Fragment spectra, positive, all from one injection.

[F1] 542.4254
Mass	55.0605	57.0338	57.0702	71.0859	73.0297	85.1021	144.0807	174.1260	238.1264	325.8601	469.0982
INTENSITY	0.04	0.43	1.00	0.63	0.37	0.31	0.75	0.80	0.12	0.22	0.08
ann	-	C3H5O+	C4H9+	C5H11+	-	C6H13+	-	-	-	-	-
Result: Ion formula C27H60NO9+; adduct and structure open. Class: Organooxygen compounds. A better scan would help confirm this. Confidence 0.98. Observed at 572 s.

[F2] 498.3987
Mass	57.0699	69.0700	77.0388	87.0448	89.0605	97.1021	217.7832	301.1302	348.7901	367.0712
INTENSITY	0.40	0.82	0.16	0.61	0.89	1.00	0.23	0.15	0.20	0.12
ann	C4H9+	C5H9+	C6H5+	C4H7O2+	C4H9O2+	-	-	-	-	-
Result: Ion formula probably C25H56NO8+. Confidence 0.55. Observed at 571 s.
Structure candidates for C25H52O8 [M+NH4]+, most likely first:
  CCCCCCOCCOCCOCCOCC(O)COCCOCCOCCCCCC 0.10
  CCCCCCCCCCCCOCCC(O)OCCOCCOCCOCCOCCO 0.04
  CCCCCCCCCCCCOCC(O)COCCOCCOCCOCCOCCO 0.03
  not listed 0.83

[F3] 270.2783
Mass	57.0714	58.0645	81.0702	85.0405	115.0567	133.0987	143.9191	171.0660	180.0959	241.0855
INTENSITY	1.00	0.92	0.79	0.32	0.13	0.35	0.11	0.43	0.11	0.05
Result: Ion formula probably C17H36NO+. A better scan would help confirm this. Some main peaks are unassigned, so the spectrum may be mixed. Observed at 570 s.

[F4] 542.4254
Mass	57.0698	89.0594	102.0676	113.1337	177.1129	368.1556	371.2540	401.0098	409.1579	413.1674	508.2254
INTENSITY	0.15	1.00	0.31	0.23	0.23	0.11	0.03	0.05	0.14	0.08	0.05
ann	C4H9+	C4H9O2+	-	-	C8H17O4+	-	-	-	-	-	-
Result: C27H60NO9+; most likely C27H56O9 as [M+NH4]+. No structure assigned. Confidence 0.75. Observed at 573 s.
Structure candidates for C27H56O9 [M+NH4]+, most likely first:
  CCCCCCCCCCCOCCOCCOCCOCCOCCOCCOCCOCCO 0.30
  CCCCCCCCCCCCOCOCCOCCOCCOCCOCCOCCOCCO 0.13
  CCCCCCCOCCOCCOCCOCCOCCOCCOCCOCCOCCCC 0.07
  CCCCCCOCCOCCOCCOCCOCCOCCOCCOCCOCCCCC 0.03
  not listed 0.47

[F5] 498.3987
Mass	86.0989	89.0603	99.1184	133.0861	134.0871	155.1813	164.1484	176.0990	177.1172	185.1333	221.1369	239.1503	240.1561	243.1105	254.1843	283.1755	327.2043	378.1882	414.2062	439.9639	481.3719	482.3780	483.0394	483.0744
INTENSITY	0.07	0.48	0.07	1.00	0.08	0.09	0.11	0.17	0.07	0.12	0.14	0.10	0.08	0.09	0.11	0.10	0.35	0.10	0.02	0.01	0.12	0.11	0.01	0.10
ann	-	C4H9O2+	-	C6H13O3+	-	-	-	-	-	C14H17+	C10H21O5+	C13H21NO3+•	-	-	-	C12H27O7+	-	-	-	-	C25H53O8+ (NH3 lost)	-	-	-
Result: Ion formula probably C25H56NO8+. Confidence 0.62. Observed at 571 s.

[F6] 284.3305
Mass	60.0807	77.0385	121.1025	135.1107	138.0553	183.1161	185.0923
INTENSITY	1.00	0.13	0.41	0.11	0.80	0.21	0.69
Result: Ion formula C19H42N+; adduct and structure open. Some main peaks are unassigned, so the spectrum may be mixed. Observed at 572 s.

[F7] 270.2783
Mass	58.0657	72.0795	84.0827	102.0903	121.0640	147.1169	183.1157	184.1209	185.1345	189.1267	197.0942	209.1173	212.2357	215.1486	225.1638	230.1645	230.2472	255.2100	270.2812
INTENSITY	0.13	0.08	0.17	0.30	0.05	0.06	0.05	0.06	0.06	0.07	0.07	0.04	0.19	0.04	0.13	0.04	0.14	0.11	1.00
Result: Small ions: 58.0657 C3H8N+. Formula: undetermined. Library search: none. Observed at 572 s.

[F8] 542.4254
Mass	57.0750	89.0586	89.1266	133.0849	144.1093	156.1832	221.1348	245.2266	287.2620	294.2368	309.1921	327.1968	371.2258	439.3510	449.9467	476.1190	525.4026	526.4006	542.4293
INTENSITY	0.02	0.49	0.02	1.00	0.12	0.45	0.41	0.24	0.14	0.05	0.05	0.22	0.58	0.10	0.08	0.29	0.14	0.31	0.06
ann	-	C4H9O2+	-	C6H13O3+	-	-	-	C18H29+	C20H33N+•	-	-	-	C16H35O9+	-	-	-	-	-	precursor
Result: Ion formula probably C27H60NO9+. Confidence 0.55. Observed at 573 s.
Structure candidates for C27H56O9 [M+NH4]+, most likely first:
  CCCCCCCCCCCOCCOCCOCCOCCOCCOCCOCCOCCO 0.30
  not listed 0.70

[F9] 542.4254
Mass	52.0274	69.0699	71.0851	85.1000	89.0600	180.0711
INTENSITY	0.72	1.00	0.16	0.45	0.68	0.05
ann	-	C5H9+	C5H11+	-	C4H9O2+	-
Result: C27H60NO9+; most likely C27H56O9 as [M+NH4]+. No structure assigned. Confidence 0.75. Observed at 574 s.
Structure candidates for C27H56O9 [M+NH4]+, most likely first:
  CCCCCCCCCCCOCCOCCOCCOCCOCCOCCOCCOCCO 0.43
  CCCCCCOCCOCCOCCOCCOCCOCCOCCOCCOCCCCC 0.10
  CCCCCCCCCCCCOCOCCOCCOCCOCCOCCOCCOCCO 0.03
  not listed 0.44

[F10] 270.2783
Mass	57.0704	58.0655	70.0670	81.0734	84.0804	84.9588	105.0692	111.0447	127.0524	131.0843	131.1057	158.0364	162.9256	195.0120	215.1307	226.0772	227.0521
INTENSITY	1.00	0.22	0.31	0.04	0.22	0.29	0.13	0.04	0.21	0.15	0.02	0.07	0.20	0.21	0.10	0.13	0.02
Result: Ion formula probably C17H36NO+. Observed at 572 s.

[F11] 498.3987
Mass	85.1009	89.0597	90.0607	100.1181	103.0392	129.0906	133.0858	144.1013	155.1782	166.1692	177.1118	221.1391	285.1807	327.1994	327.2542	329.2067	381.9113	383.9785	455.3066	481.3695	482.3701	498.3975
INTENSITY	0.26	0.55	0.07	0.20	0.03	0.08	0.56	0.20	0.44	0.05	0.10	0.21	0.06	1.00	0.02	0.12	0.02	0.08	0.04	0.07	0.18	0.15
ann	C6H13+	C4H9O2+	-	-	-	C7H13O2+	C6H13O3+	-	C11H23+	-	C8H17O4+	C10H21O5+	-	C14H31O8+	-	-	-	-	-	-	C24H52NO8+ (CH4 lost)	precursor
Result: Ion formula probably C25H56NO8+. Confidence 0.68. Observed at 573 s.

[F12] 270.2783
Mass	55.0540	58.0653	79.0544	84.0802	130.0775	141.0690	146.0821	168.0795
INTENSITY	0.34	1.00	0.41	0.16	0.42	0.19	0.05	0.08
ann	C4H7+	C3H8N+	C6H7+	C5H10N+	-	-	-	-
Result: Ion formula C17H36NO+; adduct and structure open. A better scan would help confirm this. Confidence 0.98. Observed at 572 s.

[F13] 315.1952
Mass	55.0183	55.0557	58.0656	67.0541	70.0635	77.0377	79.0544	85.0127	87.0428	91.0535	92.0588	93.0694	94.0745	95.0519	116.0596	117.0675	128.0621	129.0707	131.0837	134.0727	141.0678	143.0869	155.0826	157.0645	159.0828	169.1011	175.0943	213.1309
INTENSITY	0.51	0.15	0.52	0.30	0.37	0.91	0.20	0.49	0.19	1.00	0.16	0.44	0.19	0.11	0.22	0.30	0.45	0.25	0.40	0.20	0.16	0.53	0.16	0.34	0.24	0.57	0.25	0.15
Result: Small ions: 169.1011 C13H13+, 129.0707 C10H9+, 93.0694 C7H9+, 91.0535 C7H7+, 79.0544 C6H7+, 77.0377 C6H5+, 67.0541 C5H7+, 58.0656 C3H8N+, 55.0183 C3H3O+. Formula: undetermined. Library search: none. Observed at 570 s.

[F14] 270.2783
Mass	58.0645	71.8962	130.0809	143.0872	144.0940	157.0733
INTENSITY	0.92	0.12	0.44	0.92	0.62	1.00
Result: Ion formula C17H36NO+; adduct and structure open. A better scan would help confirm this. Some main peaks are unassigned, so the spectrum may be mixed. Observed at 570 s.

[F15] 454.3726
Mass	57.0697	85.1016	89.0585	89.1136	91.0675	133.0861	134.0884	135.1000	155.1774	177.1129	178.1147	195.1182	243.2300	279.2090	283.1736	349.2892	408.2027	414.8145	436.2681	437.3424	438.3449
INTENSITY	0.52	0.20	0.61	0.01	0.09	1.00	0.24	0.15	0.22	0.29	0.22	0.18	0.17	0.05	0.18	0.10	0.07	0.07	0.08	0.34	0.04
ann	C4H9+	C6H13+	-	-	-	C6H13O3+	-	-	-	C8H17O4+	-	-	C15H31O2+	-	C12H27O7+	-	-	-	-	-	-
Result: Ion formula probably C23H52NO7+. A better scan would help confirm this. Confidence 0.71. Observed at 573 s.
Structure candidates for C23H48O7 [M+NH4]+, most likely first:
  CCCCCCCCCCCOCCOCCOCCOCCOCCOCCO 0.29
  not listed 0.71

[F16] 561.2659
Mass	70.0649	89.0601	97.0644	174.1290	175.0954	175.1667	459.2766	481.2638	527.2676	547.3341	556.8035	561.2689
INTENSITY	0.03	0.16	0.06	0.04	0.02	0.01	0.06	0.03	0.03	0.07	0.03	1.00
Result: Small ions: 89.0601 C4H9O2+, 70.0649 C4H8N+. Formula: undetermined. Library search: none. Observed at 574 s.

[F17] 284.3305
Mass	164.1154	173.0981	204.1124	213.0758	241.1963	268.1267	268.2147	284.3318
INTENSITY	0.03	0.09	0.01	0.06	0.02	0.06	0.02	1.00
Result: Ion formula probably C19H42N+. Observed at 572 s.

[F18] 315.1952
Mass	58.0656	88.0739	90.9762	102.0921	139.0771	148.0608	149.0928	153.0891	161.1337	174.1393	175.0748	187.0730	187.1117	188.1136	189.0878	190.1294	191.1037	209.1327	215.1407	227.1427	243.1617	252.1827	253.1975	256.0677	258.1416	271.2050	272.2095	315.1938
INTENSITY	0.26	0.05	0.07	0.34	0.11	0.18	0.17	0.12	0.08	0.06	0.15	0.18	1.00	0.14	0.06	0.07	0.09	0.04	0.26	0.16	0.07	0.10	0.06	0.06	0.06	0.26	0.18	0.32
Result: C20H27O3+; most likely C20H26O3 as [M+H]+. No structure assigned. Some main peaks are unassigned, so the spectrum may be mixed. Observed at 570 s.

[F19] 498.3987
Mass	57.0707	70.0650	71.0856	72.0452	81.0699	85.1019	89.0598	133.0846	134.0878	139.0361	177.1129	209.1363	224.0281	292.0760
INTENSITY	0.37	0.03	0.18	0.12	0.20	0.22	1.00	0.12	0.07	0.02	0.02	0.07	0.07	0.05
ann	C4H9+	-	C5H11+	-	C6H9+	C6H13+	C4H9O2+	-	-	-	-	-	-	-
Result: [M+NH4]+ of C25H52O8; a weak lead is CCCCCCCCCCCOCCOCCOCCOCCOCCOCCOCCO or something close to it. Class: Organooxygen compounds. Confidence 0.53. Observed at 570 s.
Structure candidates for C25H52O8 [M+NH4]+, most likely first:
  CCCCCCCCCCCOCCOCCOCCOCCOCCOCCOCCO 0.53
  not listed 0.47

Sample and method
Organism or sample type: Tolypocladium inflatum
MS platform: 6545 Q-TOF LC/MS
Preparation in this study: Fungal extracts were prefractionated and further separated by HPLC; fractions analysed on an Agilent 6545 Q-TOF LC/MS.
Project: Dataset Creation from GNPS Molcular Networking
